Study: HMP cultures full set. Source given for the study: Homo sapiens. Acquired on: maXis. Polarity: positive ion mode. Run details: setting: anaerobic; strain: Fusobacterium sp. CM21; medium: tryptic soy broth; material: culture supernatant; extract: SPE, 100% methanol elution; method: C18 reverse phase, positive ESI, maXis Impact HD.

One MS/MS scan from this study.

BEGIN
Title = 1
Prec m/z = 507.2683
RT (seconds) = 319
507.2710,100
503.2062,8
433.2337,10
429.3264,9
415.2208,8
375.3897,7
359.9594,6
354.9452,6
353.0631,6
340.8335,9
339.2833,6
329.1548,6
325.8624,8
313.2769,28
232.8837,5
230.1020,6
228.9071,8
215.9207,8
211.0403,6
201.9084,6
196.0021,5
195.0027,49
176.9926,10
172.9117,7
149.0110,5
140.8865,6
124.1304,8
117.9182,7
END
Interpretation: Assigned ions: 195.0027 C3H9NaO6P+, 176.9926 C3H7NaO5P+. Best ion formula, uncertain: C22H45NaO9P+.
